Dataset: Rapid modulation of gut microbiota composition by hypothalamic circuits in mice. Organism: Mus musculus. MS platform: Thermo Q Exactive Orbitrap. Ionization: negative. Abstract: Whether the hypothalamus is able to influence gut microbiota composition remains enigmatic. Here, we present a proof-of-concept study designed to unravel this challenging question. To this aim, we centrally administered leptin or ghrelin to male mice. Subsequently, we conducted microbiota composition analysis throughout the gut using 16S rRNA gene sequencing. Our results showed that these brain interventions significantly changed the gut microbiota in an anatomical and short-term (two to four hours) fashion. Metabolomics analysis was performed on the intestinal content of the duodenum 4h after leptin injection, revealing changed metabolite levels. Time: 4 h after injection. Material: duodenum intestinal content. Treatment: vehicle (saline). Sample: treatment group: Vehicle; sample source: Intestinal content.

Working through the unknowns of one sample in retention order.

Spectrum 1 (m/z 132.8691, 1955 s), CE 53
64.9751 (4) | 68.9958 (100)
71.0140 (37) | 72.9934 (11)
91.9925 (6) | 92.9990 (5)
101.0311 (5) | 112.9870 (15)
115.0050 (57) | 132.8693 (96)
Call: No annotation. The spectrum may be mixed.

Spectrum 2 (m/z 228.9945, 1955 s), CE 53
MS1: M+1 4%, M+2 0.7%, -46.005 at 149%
68.9959 (100) <CF3- (loss of C3H3F3O4)> | 91.9921 (17)
140.3102 (12) | 145.8518 (12)
Call: The ion is C4H3F6O4-. Likely class: Organooxygen compounds. This scan alone may not settle the call.

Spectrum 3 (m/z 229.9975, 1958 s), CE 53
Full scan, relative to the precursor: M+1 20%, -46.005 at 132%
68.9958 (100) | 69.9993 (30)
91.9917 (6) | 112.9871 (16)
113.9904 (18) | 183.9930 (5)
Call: The ion is C4H3F6O4-. Likely class: Organooxygen compounds. The selected precursor is its M+1 isotope peak.

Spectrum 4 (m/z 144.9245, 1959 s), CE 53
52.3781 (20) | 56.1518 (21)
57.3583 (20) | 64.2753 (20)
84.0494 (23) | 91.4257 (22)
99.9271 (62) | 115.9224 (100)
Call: Likely inorganic or metal-containing ion. This scan alone may not settle the call. The spectrum may be mixed.

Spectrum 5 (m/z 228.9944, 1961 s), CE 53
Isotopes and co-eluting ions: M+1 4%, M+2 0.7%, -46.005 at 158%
68.9958 (100) <CF3- (loss of C3H3F3O4)> | 112.9871 (32)
182.9896 (8) <C3HF6O2- (loss of CH2O2)>
Call: Tentative composition C4H3F6O4-.

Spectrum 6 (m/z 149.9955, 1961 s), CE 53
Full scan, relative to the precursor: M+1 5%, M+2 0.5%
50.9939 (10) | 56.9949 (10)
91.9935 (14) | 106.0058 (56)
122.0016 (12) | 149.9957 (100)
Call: Precursor loses CO to 122.0016, CO2 to 106.0058.

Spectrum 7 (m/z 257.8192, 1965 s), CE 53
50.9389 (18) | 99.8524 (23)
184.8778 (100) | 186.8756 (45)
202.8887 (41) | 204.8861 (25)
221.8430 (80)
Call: Likely inorganic or metal-containing ion.

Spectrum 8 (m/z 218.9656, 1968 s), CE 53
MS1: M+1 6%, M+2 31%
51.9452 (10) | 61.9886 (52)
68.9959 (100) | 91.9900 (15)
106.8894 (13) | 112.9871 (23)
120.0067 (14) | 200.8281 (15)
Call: Tentative composition C3H2ClF6O2-. This scan alone may not settle the call.
